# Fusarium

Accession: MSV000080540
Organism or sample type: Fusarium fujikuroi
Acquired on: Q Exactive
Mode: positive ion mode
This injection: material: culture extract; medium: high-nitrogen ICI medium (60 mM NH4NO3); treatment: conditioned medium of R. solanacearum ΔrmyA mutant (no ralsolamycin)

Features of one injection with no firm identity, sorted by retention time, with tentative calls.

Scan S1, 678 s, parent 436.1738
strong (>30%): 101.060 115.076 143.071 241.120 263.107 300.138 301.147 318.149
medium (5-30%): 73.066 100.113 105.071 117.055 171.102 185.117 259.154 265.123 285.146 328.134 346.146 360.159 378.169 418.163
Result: Ion C23H27NNaO6+, likely [M+Na]+ of C23H27NO6; structure open. Another ion of the same compound would help confirm this. Estimated probability 0.82.
Fragment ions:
418.163 = C23H25NNaO5+
346.146 = C22H20NO3+
301.147 = C21H19NO+•
285.146 = C16H22NaO3+
265.123 = C18H17O2+
259.154 = C13H23O5+
241.120 = C14H18NaO2+
185.117 = C10H17O3+
171.102 = C9H15O3+
117.055 = C5H9O3+
115.076 = C6H11O2+
105.071 = C8H9+
101.060 = C5H9O2+
100.113 = C6H14N+
73.066 = C4H9O+

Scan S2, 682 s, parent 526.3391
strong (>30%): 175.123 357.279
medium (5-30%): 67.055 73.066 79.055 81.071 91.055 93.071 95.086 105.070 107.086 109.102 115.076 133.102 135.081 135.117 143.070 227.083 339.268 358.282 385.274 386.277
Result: Small ions: 135.117 C10H15+, 133.102 C10H13+, 109.102 C8H13+, 107.086 C8H11+, 105.070 C8H9+, 95.086 C7H11+, 93.071 C7H9+, 91.055 C7H7+, 81.071 C6H9+, 79.055 C6H7+, 73.066 C4H9O+, 67.055 C5H7+.

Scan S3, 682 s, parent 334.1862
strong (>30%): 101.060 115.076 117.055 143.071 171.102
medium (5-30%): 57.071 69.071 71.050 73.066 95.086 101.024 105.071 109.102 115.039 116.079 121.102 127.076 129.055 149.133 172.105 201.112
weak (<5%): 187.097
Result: Ion C15H28NO7+, likely [M+NH4]+ of C15H24O7; structure open. Estimated probability 0.83.
Fragment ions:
201.112 = C10H17O4+
187.097 = C9H15O4+
171.102 = C9H15O3+
149.133 = C11H17+
129.055 = C6H9O3+
127.076 = C7H11O2+
121.102 = C9H13+
117.055 = C5H9O3+
115.076 = C6H11O2+
115.039 = C5H7O3+
109.102 = C8H13+
105.071 = C8H9+
101.060 = C5H9O2+
101.024 = C4H5O3+
95.086 = C7H11+
73.066 = C4H9O+
71.050 = C4H7O+
69.071 = C5H9+
57.071 = C4H9+

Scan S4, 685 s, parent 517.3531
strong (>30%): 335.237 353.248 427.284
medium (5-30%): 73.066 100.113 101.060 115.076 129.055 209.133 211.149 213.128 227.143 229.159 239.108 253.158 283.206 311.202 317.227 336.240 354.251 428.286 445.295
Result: Ion formula probably C31H49O6+. Another ion of the same compound would help confirm this. Estimated probability 0.50.
Fragment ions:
445.295 = C27H41O5+
427.284 = C27H39O4+
353.248 = C24H33O2+
311.202 = C21H27O2+
283.206 = C20H27O+
239.108 = C16H15O2+
229.159 = C16H21O+
227.143 = C16H19O+
213.128 = C15H17O+
211.149 = C16H19+
209.133 = C16H17+
129.055 = C6H9O3+
115.076 = C6H11O2+
101.060 = C5H9O2+
73.066 = C4H9O+

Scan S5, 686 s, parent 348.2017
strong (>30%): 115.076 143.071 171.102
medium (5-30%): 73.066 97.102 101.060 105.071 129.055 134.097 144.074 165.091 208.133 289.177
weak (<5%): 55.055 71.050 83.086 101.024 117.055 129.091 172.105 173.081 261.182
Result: Ion C16H30NO7+, likely [M+NH4]+ of C16H26O7; structure open. Estimated probability 0.87.
Fragment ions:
171.102 = C9H15O3+
165.091 = C10H13O2+
129.091 = C7H13O2+
129.055 = C6H9O3+
117.055 = C5H9O3+
115.076 = C6H11O2+
105.071 = C8H9+
101.060 = C5H9O2+
101.024 = C4H5O3+
97.102 = C7H13+
83.086 = C6H11+
73.066 = C4H9O+
55.055 = C4H7+

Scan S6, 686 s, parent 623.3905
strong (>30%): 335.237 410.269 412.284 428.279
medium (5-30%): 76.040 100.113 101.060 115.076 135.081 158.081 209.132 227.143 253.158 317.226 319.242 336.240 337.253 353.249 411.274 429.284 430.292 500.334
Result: Ion C33H55N2O9+, likely [M+NH4]+ of C33H51NO9; structure open. Estimated probability 0.84.
Fragment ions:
428.279 = C26H38NO4+
412.284 = C26H38NO3+
410.269 = C23H38O6+•
353.249 = C24H33O2+
337.253 = C24H33O+
335.237 = C24H31O+
319.242 = C24H31+
317.226 = C24H29+
253.158 = C18H21O+
227.143 = C16H19O+
209.132 = C16H17+
158.081 = C7H12NO3+
135.081 = C9H11O+
115.076 = C6H11O2+
101.060 = C5H9O2+
100.113 = C6H14N+
76.040 = C2H6NO2+

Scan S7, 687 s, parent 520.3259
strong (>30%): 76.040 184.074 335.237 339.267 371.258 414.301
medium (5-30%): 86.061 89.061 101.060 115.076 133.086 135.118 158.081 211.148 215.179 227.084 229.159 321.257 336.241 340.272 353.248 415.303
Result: Small ions: 135.118 C10H15+, 101.060 C5H9O2+, 89.061 C4H9O2+, 86.061 C4H8NO+, 76.040 C2H6NO2+. Candidate ion formulas, none certain: C27H47NNaO7+, score 0.09.

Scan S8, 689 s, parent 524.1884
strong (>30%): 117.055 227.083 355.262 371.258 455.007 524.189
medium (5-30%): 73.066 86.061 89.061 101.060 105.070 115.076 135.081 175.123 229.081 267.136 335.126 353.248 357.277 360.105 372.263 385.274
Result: Ion formula probably C26H31NNaO9+. Another ion of the same compound would help confirm this. Estimated probability 0.83.
Fragment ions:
524.189 = C26H31NNaO9+ precursor
360.105 = C16H19NNaO7+
335.126 = C19H20NaO4+
267.136 = C16H20NaO2+
135.081 = C9H11O+
117.055 = C5H9O3+
115.076 = C6H11O2+
105.070 = C8H9+
101.060 = C5H9O2+
89.061 = C4H9O2+
86.061 = C4H8NO+
73.066 = C4H9O+

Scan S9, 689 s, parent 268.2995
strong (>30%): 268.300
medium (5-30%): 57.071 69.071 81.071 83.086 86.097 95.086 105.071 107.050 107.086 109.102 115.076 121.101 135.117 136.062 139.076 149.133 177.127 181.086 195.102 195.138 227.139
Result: Ion C18H38N+, likely [M+H]+ of C18H37N; structure open.

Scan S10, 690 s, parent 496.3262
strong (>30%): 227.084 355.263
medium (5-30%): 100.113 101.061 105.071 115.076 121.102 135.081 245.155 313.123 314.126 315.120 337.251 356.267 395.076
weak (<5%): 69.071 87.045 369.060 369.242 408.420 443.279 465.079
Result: Ion formula probably C27H46NO7+.

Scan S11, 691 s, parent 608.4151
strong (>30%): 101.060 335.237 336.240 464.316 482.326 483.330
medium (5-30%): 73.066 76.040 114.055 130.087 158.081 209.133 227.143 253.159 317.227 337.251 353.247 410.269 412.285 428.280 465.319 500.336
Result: Ion formula probably C34H58NO8+. Another ion of the same compound would help confirm this. Estimated probability 0.85.
Fragment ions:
482.326 = C27H46O7+•
464.316 = C27H44O6+•
428.280 = C23H40O7+•
412.285 = C23H40O6+•
410.269 = C23H38O6+•
317.227 = C24H29+
253.159 = C18H21O+
227.143 = C16H19O+
209.133 = C16H17+
158.081 = C7H12NO3+
130.087 = C6H12NO2+
114.055 = C5H8NO2+
101.060 = C5H9O2+
76.040 = C2H6NO2+
73.066 = C4H9O+

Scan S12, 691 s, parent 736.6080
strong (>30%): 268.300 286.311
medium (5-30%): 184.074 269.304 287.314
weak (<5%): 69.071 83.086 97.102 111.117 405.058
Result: Candidate ion formulas, none certain: C44H82NO7+, score 0.59. If right, neutral C44H81NO7, [M+H]+. If C44H82NO7+: peaks explained: 286.311 C18H40NO+, 268.300 C18H38N+.

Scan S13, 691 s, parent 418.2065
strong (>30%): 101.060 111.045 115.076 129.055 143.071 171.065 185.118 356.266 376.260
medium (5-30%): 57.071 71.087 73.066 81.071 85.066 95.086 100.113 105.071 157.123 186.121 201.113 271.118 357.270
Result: Small ions: 105.071 C8H9+, 101.060 C5H9O2+, 100.113 C6H14N+, 95.086 C7H11+, 85.066 C5H9O+, 81.071 C6H9+, 73.066 C4H9O+, 71.087 C5H11+, 57.071 C4H9+.

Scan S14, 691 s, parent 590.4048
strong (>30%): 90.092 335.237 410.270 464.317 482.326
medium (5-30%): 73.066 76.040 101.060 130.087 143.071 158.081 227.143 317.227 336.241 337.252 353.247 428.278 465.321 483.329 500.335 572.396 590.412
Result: Ion formula probably C34H56NO7+. Estimated probability 0.51.
Fragment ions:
590.412 = C34H56NO7+ precursor
572.396 = C34H54NO6+
482.326 = C27H46O7+•
464.317 = C27H44O6+•
428.278 = C23H40O7+•
410.270 = C23H38O6+•
353.247 = C24H33O2+
337.252 = C24H33O+
317.227 = C24H29+
227.143 = C16H19O+
158.081 = C7H12NO3+
130.087 = C6H12NO2+
101.060 = C5H9O2+
90.092 = C4H12NO+
76.040 = C2H6NO2+
73.066 = C4H9O+

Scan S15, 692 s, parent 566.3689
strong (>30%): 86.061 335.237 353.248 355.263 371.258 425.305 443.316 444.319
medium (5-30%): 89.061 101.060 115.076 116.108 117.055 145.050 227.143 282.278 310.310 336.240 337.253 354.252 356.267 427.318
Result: Ion formula probably C31H52NO8+. Estimated probability 0.52.
Fragment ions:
443.316 = C28H43O4+
425.305 = C28H41O3+
371.258 = C24H35O3+
355.263 = C24H35O2+
310.310 = C20H40NO+
282.278 = C18H36NO+
227.143 = C16H19O+
145.050 = C6H9O4+
117.055 = C5H9O3+
115.076 = C6H11O2+
101.060 = C5H9O2+

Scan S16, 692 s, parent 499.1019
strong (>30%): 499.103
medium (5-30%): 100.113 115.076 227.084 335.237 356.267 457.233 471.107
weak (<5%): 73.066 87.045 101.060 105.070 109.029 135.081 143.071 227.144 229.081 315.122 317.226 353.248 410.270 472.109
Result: Neutral losses: CO to 471.107. Small ions: 105.070 C8H9+, 100.113 C6H14N+, 87.045 C4H7O2+, 73.066 C4H9O+.

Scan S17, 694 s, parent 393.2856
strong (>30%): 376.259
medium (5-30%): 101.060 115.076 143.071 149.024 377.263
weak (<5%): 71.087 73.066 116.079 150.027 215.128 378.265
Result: Ion formula probably C21H37N4O3+. Estimated probability 0.64.
Ranked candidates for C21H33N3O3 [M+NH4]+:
CC(C)(C)C(=O)Nc1cc(NC(=O)C(C)(C)C)cc(NC(=O)C(C)(C)C)c1: 0.25
none of these: 0.75
Fragment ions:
376.259 = C21H34N3O3+
149.024 = C8H5O3+
115.076 = C6H11O2+
101.060 = C5H9O2+
73.066 = C4H9O+

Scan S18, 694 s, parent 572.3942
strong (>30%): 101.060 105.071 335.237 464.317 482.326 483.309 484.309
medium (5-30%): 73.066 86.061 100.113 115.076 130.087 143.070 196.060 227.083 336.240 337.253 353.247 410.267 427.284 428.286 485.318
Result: Small ions: 105.071 C8H9+, 101.060 C5H9O2+, 100.113 C6H14N+, 86.061 C4H8NO+, 73.066 C4H9O+.

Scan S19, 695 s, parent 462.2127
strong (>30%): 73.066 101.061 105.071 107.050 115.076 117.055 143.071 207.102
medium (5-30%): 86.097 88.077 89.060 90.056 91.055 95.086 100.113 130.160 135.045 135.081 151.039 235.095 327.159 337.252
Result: Small ions: 130.160 C8H20N+, 117.055 C5H9O3+, 105.071 C8H9+, 101.061 C5H9O2+, 100.113 C6H14N+, 95.086 C7H11+, 91.055 C7H7+, 90.056 C3H8NO2+, 89.060 C4H9O2+, 88.077 C4H10NO+, 86.097 C5H12N+, 73.066 C4H9O+. Candidate ion formulas, none certain: C24H32NO8+, score 0.50.

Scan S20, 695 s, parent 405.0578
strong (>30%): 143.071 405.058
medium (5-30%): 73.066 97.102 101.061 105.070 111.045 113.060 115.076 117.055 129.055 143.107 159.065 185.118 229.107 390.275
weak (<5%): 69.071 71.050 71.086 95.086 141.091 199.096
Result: Small ions: 117.055 C5H9O3+, 105.070 C8H9+, 101.061 C5H9O2+, 97.102 C7H13+, 95.086 C7H11+, 73.066 C4H9O+, 71.086 C5H11+, 71.050 C4H7O+, 69.071 C5H9+. Candidate ion formulas, none certain: C15H18O11P+, score 0.12.

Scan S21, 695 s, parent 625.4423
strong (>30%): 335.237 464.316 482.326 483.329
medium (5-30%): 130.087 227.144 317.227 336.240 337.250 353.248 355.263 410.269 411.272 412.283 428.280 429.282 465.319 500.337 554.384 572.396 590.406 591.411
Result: Ion C34H61N2O8+, likely [M+NH4]+ of C34H57NO8; structure open. Estimated probability 0.87.
Fragment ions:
590.406 = C34H56NO7+
572.396 = C34H54NO6+
554.384 = C34H52NO5+
500.337 = C27H48O8+•
482.326 = C27H46O7+•
464.316 = C27H44O6+•
428.280 = C23H40O7+•
412.283 = C23H40O6+•
411.272 = C18H39N2O8+
410.269 = C23H38O6+•
337.250 = C19H33N2O3+
335.237 = C24H31O+
317.227 = C24H29+
227.144 = C16H19O+
130.087 = C6H12NO2+

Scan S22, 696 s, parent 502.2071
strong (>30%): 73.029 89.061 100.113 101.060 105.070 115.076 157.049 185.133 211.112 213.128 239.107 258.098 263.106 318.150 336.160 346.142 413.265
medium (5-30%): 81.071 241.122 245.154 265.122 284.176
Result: Ion C26H32NO9+, likely [M+H]+ of C26H31NO9; structure open. This scan alone may not settle the call. Estimated probability 0.85.
Fragment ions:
346.142 = C19H22O6+•
336.160 = C21H22NO3+
318.150 = C21H20NO2+
265.122 = C18H17O2+
263.106 = C18H15O2+
258.098 = C11H16NO6+
245.154 = C16H21O2+
241.122 = C16H17O2+
239.107 = C16H15O2+
213.128 = C15H17O+
211.112 = C15H15O+
185.133 = C14H17+
157.049 = C7H9O4+
115.076 = C6H11O2+
105.070 = C8H9+
101.060 = C5H9O2+
100.113 = C6H14N+
89.061 = C4H9O2+
81.071 = C6H9+
73.029 = C3H5O2+
